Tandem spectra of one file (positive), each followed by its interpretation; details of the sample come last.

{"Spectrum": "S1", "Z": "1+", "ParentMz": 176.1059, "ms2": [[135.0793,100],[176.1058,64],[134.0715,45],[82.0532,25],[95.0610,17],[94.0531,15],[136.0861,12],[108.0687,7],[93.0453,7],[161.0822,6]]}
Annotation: Fragments with one fitting formula: 161.0822 C8H9N4+, 134.0715 C7H8N3+. Formula: undetermined. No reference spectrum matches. RT 6.9 min.

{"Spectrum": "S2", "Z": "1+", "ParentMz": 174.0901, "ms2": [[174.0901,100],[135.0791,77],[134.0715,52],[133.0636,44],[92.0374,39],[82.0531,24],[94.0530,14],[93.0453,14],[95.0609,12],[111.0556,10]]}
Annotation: Fragments with one fitting formula: 134.0715 C7H8N3+. Formula: undetermined. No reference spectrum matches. RT 6.9 min.

{"Spectrum": "S3", "Z": "1+", "ParentMz": 179.0929, "ms2": [[137.0822,100,"C6H9N4+"],[95.0608,26,"C5H7N2+"],[179.0927,21,"C8H11N4O+ (precursor)"],[138.1023,14],[110.0716,14,"C5H8N3+"],[136.0870,14,"C7H10N3+"],[112.0873,9,"C5H10N3+"],[122.0715,9,"C6H8N3+"],[97.0765,9,"C5H9N2+"],[139.0978,8]]}
Annotation: C8H11N4O+; most likely C8H10N4O as [M+H]+. No structure assigned. Confidence 0.84. RT 6.9 min.

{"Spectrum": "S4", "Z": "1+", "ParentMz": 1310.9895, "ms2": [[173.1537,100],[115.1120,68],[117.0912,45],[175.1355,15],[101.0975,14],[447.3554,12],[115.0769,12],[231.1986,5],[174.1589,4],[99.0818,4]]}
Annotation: Fragments with one fitting formula: 173.1537 C10H21O2+, 117.0912 C6H13O2+, 115.1120 C7H15O+. Formula: undetermined. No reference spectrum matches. RT 7.0 min.

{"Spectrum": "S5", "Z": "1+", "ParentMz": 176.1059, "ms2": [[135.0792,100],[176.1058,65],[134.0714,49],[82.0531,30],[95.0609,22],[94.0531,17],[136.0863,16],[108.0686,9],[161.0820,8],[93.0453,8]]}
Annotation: Fragments with one fitting formula: 161.0820 C8H9N4+, 134.0714 C7H8N3+. Formula: undetermined. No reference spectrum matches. RT 7.0 min.

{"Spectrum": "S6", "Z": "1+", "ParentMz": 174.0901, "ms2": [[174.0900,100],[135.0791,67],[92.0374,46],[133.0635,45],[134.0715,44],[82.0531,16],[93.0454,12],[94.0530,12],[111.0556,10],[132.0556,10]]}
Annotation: Fragments with one fitting formula: 134.0715 C7H8N3+, 132.0556 C7H6N3+. Formula: undetermined. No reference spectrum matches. RT 7.0 min.

{"Spectrum": "S7", "Z": "1+", "ParentMz": 179.0929, "ms2": [[137.0821,100,"C6H9N4+"],[95.0608,25,"C5H7N2+"],[179.0927,22,"C8H11N4O+ (precursor)"],[138.1024,18],[110.0716,17,"C5H8N3+"],[136.0869,17,"C7H10N3+"],[112.0873,12,"C5H10N3+"],[97.0765,12,"C5H9N2+"],[122.0715,11,"C6H8N3+"],[139.0977,10]]}
Annotation: C8H11N4O+; most likely C8H10N4O as [M+H]+. No structure assigned. Confidence 0.83. RT 7.1 min.

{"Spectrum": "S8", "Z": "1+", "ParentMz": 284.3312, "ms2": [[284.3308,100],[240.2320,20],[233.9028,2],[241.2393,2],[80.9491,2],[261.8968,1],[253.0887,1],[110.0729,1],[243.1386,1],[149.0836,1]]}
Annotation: Likely inorganic or metal-containing ion. This scan alone may not settle the call. Confidence 0.78. RT 7.1 min.

{"Spectrum": "S9", "Z": "1+", "ParentMz": 179.0930, "ms2": [[137.0822,100,"C6H9N4+"],[95.0609,25,"C5H7N2+"],[179.0927,23,"C8H11N4O+ (precursor)"],[138.1024,22],[136.0870,21,"C7H10N3+"],[110.0716,18,"C5H8N3+"],[112.0873,14,"C5H10N3+"],[97.0765,13,"C5H9N2+"],[139.0977,13],[111.0919,10,"C6H11N2+"]]}
Annotation: C8H11N4O+; most likely C8H10N4O as [M+H]+. No structure assigned. Confidence 0.83. RT 7.2 min.

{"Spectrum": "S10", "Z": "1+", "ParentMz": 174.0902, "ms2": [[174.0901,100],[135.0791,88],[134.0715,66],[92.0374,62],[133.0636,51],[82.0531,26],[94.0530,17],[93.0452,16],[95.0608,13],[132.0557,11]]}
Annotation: Fragments with one fitting formula: 134.0715 C7H8N3+, 132.0557 C7H6N3+. Formula: undetermined. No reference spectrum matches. RT 7.2 min.

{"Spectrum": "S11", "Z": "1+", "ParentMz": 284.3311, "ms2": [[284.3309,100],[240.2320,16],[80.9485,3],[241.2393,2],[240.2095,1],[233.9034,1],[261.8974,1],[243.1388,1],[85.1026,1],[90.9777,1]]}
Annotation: Best ion formula, uncertain: C19H42N+. This scan alone may not settle the call. RT 7.2 min.

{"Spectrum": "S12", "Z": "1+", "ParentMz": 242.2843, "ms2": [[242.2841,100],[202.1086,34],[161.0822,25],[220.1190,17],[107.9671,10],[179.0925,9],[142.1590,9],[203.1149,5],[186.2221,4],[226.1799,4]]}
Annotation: Best ion formula, uncertain: C16H36N+. RT 7.2 min.

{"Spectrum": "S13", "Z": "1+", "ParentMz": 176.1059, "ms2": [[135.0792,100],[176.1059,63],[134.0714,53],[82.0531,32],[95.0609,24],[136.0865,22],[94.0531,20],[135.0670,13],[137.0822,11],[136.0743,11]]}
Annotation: Fragments with one fitting formula: 137.0822 C6H9N4+, 136.0865 C7H10N3+, 135.0670 C6H7N4+, 134.0714 C7H8N3+. Formula: undetermined. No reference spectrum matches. RT 7.3 min.

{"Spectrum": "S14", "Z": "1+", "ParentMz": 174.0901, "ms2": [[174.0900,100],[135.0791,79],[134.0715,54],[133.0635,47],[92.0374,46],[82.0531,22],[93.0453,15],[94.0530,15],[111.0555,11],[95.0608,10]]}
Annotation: Fragments with one fitting formula: 134.0715 C7H8N3+. Formula: undetermined. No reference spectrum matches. RT 7.3 min.

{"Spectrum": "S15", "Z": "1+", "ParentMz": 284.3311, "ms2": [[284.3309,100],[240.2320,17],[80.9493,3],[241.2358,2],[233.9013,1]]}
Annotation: Best ion formula, uncertain: C19H42N+. This scan alone may not settle the call. RT 7.3 min.

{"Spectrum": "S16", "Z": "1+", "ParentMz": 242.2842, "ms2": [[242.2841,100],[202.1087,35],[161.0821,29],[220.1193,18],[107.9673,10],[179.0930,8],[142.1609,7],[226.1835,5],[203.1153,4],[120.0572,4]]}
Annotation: Best ion formula, uncertain: C16H36N+. RT 7.3 min.

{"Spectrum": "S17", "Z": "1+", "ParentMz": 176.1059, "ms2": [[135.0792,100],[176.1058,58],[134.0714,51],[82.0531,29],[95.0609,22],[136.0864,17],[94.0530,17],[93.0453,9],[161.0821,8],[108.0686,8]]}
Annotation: Fragments with one fitting formula: 161.0821 C8H9N4+, 134.0714 C7H8N3+. Formula: undetermined. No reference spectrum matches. RT 7.4 min.

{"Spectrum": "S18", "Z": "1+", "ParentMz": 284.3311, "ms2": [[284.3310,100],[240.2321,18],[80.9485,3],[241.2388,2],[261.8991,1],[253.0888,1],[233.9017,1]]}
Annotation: Best ion formula, uncertain: C19H42N+. This scan alone may not settle the call. RT 7.4 min.

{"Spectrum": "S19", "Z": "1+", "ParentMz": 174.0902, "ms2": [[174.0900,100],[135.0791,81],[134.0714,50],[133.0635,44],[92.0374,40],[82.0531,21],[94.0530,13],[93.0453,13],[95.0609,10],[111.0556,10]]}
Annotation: Fragments with one fitting formula: 134.0714 C7H8N3+. Formula: undetermined. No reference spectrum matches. RT 7.4 min.

{"Spectrum": "S20", "Z": "1+", "ParentMz": 179.0929, "ms2": [[137.0821,100,"C6H9N4+"],[95.0608,25,"C5H7N2+"],[179.0928,23,"C8H11N4O+ (precursor)"],[136.0869,22,"C7H10N3+"],[138.1023,21],[110.0716,19,"C5H8N3+"],[112.0873,15,"C5H10N3+"],[139.0977,12],[97.0765,12,"C5H9N2+"],[96.0561,9,"C4H6N3+"]]}
Annotation: C8H11N4O+; most likely C8H10N4O as [M+H]+. No structure assigned. Confidence 0.83. RT 7.4 min.

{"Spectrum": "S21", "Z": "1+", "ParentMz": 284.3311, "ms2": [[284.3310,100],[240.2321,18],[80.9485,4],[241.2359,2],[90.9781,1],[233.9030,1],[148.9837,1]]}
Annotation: Best ion formula, uncertain: C19H42N+. This scan alone may not settle the call. RT 7.5 min.

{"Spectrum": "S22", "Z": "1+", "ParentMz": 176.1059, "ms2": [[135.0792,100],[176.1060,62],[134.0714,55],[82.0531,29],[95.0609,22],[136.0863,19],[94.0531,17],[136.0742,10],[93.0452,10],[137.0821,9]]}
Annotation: Fragments with one fitting formula: 137.0821 C6H9N4+, 134.0714 C7H8N3+. Formula: undetermined. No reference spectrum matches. RT 7.5 min.

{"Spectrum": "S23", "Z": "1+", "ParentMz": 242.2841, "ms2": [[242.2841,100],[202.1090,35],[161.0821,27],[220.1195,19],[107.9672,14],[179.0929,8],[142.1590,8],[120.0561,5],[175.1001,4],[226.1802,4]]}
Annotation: Best ion formula, uncertain: C16H36N+. RT 7.5 min.

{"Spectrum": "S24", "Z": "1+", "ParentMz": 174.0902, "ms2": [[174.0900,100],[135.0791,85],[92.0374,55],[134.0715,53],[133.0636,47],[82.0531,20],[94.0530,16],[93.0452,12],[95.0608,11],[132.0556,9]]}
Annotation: Fragments with one fitting formula: 134.0715 C7H8N3+, 132.0556 C7H6N3+. Formula: undetermined. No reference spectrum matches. RT 7.6 min.

{"Spectrum": "S25", "Z": "1+", "ParentMz": 179.0928, "ms2": [[137.0822,100,"C6H9N4+"],[138.1024,25],[95.0608,25,"C5H7N2+"],[136.0870,23,"C7H10N3+"],[110.0716,21,"C5H8N3+"],[179.0928,19,"C8H11N4O+ (precursor)"],[97.0765,17,"C5H9N2+"],[112.0874,15,"C5H10N3+"],[139.0978,13],[122.0715,11,"C6H8N3+"]]}
Annotation: C8H11N4O+; most likely C8H10N4O as [M+H]+. No structure assigned. Confidence 0.83. RT 7.6 min.

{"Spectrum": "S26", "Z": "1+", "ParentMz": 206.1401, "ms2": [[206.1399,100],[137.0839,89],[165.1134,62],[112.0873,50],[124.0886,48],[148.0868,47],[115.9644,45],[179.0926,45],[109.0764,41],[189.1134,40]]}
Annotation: Best ion formula, uncertain: C10H16N5+. RT 7.6 min.

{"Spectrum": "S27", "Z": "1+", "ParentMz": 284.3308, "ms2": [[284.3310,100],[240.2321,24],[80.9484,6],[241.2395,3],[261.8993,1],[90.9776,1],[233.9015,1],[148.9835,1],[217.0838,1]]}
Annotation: Best ion formula, uncertain: C19H42N+. This scan alone may not settle the call. RT 7.7 min.

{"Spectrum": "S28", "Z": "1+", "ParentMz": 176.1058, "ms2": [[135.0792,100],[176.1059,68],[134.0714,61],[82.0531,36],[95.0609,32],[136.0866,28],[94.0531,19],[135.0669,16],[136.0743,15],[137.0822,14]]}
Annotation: Fragments with one fitting formula: 137.0822 C6H9N4+, 136.0866 C7H10N3+, 135.0669 C6H7N4+, 134.0714 C7H8N3+. Formula: undetermined. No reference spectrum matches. RT 7.7 min.

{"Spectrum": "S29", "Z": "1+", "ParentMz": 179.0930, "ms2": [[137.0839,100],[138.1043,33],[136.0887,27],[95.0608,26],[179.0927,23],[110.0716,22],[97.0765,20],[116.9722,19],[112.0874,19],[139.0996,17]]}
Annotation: C8H11N4O+; most likely C8H10N4O as [M+H]+. No structure assigned. RT 7.7 min.

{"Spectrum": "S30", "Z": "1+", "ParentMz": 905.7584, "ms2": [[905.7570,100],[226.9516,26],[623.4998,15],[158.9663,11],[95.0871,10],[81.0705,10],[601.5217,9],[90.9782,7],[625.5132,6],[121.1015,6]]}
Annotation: Best ion formula, uncertain: C59H101O6+. RT 7.7 min.

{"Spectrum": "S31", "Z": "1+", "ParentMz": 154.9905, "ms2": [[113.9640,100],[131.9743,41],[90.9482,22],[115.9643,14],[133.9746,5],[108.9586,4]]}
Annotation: Likely inorganic or metal-containing ion. Confidence 0.80. RT 7.8 min.

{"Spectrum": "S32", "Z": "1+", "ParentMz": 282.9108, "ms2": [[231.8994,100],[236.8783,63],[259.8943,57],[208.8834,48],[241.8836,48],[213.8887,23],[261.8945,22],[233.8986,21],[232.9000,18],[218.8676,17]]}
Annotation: Likely inorganic or metal-containing ion. Confidence 0.80. RT 7.8 min.

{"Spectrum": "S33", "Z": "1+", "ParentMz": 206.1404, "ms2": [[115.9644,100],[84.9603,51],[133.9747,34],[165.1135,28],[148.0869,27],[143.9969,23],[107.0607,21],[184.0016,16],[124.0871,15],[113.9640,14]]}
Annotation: Ion formula C10H16N5+; adduct and structure open. This scan alone may not settle the call. Some main peaks are unassigned, so the spectrum may be mixed. RT 7.8 min.

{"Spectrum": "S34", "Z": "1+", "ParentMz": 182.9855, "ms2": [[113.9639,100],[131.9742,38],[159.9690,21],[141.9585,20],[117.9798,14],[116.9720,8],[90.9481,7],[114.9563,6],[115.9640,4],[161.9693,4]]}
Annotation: Likely inorganic or metal-containing ion. Confidence 0.80. RT 7.8 min.

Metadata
Species: Homo sapiens
Acquired on: Q Exactive
Preparation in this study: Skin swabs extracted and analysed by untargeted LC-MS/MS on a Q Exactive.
Material: skin swab
Title: MS Person Group 2
